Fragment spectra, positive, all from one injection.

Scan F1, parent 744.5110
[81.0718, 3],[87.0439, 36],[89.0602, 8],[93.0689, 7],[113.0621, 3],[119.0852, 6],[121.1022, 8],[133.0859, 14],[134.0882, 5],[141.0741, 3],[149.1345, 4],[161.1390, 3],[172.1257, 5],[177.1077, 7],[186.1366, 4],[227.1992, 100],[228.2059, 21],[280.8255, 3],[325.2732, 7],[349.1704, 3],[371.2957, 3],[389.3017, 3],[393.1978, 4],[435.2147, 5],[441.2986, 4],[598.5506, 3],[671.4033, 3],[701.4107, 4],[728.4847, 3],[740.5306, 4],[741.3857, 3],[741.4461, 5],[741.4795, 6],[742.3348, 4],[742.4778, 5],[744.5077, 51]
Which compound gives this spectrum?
Best ion formula, uncertain: C36H74NO14+. A better scan would help confirm this. RT = 6.7 min.
Fragment ions: 87.0439 C4H7O2+; 89.0602 C4H9O2+; 93.0689 C7H9+; 119.0852 C9H11+; 133.0859 C6H13O3+; 227.1992 C14H27O2+; 325.2732 C20H37O3+; 744.5077 precursor

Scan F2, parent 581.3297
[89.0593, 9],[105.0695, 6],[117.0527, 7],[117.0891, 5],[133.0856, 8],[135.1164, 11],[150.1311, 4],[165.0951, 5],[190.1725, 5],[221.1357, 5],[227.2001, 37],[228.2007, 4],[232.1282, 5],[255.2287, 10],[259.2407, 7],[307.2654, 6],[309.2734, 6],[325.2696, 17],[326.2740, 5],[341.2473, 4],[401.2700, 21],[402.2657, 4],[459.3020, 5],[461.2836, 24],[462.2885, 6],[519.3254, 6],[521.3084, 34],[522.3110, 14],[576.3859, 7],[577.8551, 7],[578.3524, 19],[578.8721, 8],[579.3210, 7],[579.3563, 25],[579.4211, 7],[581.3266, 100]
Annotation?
Precursor loses C2H4O2 to 521.3084. By mass alone: 135.1164 C10H15+, 133.0856 C6H13O3+, 105.0695 C8H9+, 89.0593 C4H9O2+. Commonly read as 133.0856 (polyethylene glycol unit), 89.0593 (polyethylene glycol unit), though other structures fit. No confident formula. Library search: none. RT = 6.7 min

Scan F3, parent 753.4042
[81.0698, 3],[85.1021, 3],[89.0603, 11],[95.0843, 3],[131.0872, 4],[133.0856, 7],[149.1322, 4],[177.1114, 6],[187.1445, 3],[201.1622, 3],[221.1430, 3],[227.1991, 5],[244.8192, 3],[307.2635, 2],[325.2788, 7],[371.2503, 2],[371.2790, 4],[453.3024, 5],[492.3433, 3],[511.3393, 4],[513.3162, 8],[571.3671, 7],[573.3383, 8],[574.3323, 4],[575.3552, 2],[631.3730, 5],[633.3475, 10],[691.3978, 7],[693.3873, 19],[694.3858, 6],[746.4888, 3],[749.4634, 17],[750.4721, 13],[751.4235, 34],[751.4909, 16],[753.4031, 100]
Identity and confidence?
Precursor loses C6H12O6 to 573.3383. By mass alone: 149.1322 C11H17+, 133.0856 C6H13O3+, 81.0698 C6H9+. Commonly read as 133.0856 (polyethylene glycol unit), though other structures fit. No confident formula. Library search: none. RT = 6.7 min

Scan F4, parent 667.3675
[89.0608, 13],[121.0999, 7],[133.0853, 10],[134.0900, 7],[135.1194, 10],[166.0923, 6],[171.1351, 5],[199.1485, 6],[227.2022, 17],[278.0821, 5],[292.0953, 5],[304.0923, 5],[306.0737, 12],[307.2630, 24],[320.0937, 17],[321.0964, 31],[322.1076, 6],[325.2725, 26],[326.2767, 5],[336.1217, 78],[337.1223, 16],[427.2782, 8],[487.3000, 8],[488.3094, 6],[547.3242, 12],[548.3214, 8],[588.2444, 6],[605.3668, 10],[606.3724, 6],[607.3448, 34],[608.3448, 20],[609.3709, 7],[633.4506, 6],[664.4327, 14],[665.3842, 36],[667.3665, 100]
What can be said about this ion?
Precursor loses C2H4O2 to 607.3448. By mass alone: 133.0853 C6H13O3+. No confident formula. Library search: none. RT = 6.7 min

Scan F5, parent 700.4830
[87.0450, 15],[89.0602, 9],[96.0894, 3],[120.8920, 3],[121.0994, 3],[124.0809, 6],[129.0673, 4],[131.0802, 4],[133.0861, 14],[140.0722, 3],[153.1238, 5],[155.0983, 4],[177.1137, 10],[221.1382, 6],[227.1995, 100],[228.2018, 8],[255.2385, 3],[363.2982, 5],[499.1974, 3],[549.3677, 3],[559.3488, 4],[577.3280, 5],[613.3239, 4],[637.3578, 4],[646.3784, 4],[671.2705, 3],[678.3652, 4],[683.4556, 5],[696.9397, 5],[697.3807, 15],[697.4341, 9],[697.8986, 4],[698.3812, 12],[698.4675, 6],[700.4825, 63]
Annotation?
[M+NH4]+ of C34H66O13; probably CCCCCCCCCCCC(=O)OCCOCCOCCOCCOCCOCCOCCOCCOCCOCCOC(C)=O or a near isomer. Likely class: Fatty Acyls. RT = 6.7 min.
Possible structures for C34H66O13 [M+NH4]+ (probability): CCCCCCCCCCCC(=O)OCCOCCOCCOCCOCCOCCOCCOCCOCCOCCOC(C)=O, p=0.74; other, p=0.26
Fragment ions: 89.0602 C4H9O2+; 133.0861 C6H13O3+; 177.1137 C11H15NO+•; 221.1382 C10H21O5+; 227.1995 C14H27O2+; 683.4556 C34H67O13+ (loss of NH3); 700.4825 precursor

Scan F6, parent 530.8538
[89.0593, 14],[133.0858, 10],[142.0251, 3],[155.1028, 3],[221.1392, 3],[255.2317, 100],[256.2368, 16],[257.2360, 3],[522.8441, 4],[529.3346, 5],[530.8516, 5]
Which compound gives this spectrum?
By mass alone: 133.0858 C6H13O3+, 89.0593 C4H9O2+. No confident formula. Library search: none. RT = 6.7 min

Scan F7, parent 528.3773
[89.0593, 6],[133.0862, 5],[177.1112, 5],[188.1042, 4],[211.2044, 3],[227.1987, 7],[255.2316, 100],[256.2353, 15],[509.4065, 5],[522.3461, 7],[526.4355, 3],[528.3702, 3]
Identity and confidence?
By mass alone: 133.0862 C6H13O3+, 89.0593 C4H9O2+. No confident formula. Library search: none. RT = 6.7 min

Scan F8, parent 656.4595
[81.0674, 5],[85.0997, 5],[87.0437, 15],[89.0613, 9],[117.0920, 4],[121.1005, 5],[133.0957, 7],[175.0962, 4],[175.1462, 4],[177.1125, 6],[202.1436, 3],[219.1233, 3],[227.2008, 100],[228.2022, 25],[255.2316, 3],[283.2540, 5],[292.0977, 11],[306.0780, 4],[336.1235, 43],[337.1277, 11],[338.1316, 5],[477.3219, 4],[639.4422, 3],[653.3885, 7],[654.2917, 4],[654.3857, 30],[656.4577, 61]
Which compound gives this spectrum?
The ion is C32H66NO12+. A better scan would help confirm this. RT = 6.7 min

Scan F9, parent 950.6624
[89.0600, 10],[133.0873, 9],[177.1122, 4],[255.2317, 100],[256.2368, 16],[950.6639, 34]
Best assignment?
[M+NH4]+ of C46H92O18; probably CCCCCCCCCCCCCC(=O)OCCOCCOCCOCCOCCOCCOCCOCCOCCOCCOCCOCCOCCOCCOCCOCCO or a near isomer. RT = 6.7 min.
Possible structures for C46H92O18 [M+NH4]+ (probability): CCCCCCCCCCCCCC(=O)OCCOCCOCCOCCOCCOCCOCCOCCOCCOCCOCCOCCOCCOCCOCCOCCO, p=0.73; other, p=0.27
Fragment ions: 89.0600 C4H9O2+; 255.2317 C16H31O2+; 950.6639 precursor

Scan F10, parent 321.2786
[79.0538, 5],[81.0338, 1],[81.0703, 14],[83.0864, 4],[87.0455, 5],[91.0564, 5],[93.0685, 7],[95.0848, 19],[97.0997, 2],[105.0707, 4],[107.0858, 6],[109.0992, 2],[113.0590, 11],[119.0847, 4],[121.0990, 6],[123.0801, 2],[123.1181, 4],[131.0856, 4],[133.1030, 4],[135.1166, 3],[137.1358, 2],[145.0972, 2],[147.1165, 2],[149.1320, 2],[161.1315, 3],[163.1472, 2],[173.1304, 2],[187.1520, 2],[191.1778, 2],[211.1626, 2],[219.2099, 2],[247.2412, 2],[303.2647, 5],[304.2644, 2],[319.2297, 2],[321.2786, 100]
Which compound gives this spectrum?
A weak lead: FA 21:3, C21H36O2, [M+H]+. RT = 6.7 min.
Fragment ions: 79.0538 C6H7+; 81.0338 C5H5O+; 81.0703 C6H9+; 95.0848 C7H11+; 107.0858 C8H11+; 113.0590 C6H9O2+; 119.0847 C9H11+; 123.0801 C8H11O+ (loss of C13H26O); 131.0856 C10H11+ (loss of C11H26O2); 135.1166 C10H15+ (loss of C11H22O2); 147.1165 C11H15+ (loss of C10H22O2); 149.1320 C11H17+ (loss of C10H20O2); 161.1315 C12H17+ (loss of C9H20O2); 163.1472 C12H19+ (loss of C9H18O2); 219.2099 C16H27+ (loss of C5H10O2); 247.2412 C18H31+ (loss of C3H6O2); 321.2786 precursor

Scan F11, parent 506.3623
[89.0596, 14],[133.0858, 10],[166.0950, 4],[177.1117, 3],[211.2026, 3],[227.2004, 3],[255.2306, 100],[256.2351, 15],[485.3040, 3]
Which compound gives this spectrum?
By mass alone: 133.0858 C6H13O3+, 89.0596 C4H9O2+. No confident formula. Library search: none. RT = 6.7 min

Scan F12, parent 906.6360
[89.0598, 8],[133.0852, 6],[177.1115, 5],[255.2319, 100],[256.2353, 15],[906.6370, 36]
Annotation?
[M+NH4]+ of C44H88O17; probably CCCCCCCCCCCCCC(=O)OCCOCCOCCOCCOCCOCCOCCOCCOCCOCCOCCOCCOCCOCCOCCO or a near isomer. Likely class: Fatty Acyls. RT = 6.8 min.
Possible structures for C44H88O17 [M+NH4]+ (probability): CCCCCCCCCCCCCC(=O)OCCOCCOCCOCCOCCOCCOCCOCCOCCOCCOCCOCCOCCOCCOCCO, p=0.78; other, p=0.22
Fragment ions: 89.0598 C4H9O2+; 133.0852 C6H13O3+; 177.1115 C8H17O4+; 255.2319 C16H31O2+; 906.6370 precursor

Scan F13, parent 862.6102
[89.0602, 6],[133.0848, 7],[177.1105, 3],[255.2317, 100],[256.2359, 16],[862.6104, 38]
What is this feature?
[M+NH4]+ of C42H84O16; probably CCCCCCCCCCCCCC(=O)OCCOCCOCCOCCOCCOCCOCCOCCOCCOCCOCCOCCOCCOCCO or a near isomer. RT = 6.8 min.
Possible structures for C42H84O16 [M+NH4]+ (probability): CCCCCCCCCCCCCC(=O)OCCOCCOCCOCCOCCOCCOCCOCCOCCOCCOCCOCCOCCOCCO, p=0.78; other, p=0.22
Fragment ions: 89.0602 C4H9O2+; 133.0848 C6H13O3+; 255.2317 C16H31O2+; 862.6104 precursor

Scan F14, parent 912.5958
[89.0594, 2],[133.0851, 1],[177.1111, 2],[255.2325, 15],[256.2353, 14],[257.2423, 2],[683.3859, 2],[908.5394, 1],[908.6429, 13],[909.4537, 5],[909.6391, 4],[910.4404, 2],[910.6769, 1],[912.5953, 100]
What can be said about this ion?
Best ion formula, uncertain: C49H87NO12P+. A better scan would help confirm this. RT = 6.8 min

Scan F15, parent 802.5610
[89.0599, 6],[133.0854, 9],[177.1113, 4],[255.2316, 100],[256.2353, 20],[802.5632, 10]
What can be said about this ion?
By mass alone: 133.0854 C6H13O3+, 89.0599 C4H9O2+. No confident formula. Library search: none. RT = 6.8 min

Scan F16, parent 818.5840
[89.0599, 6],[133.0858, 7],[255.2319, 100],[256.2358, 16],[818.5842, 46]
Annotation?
[M+NH4]+ of C40H80O15; probably CCCCCCCCCCCCCC(=O)OCCOCCOCCOCCOCCOCCOCCOCCOCCOCCOCCOCCOCCO or a near isomer. RT = 6.8 min.
Possible structures for C40H80O15 [M+NH4]+ (probability): CCCCCCCCCCCCCC(=O)OCCOCCOCCOCCOCCOCCOCCOCCOCCOCCOCCOCCOCCO, p=0.78; other, p=0.22
Fragment ions: 89.0599 C4H9O2+; 133.0858 C6H13O3+; 255.2319 C16H31O2+; 818.5842 precursor

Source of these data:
Source: Homo sapiens
Instrument: maXis
Study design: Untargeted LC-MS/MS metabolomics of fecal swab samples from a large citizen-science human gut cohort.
Clinical group: healthy
Extract: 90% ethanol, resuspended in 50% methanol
Material: feces
Data set: AmericanGut3K dataset
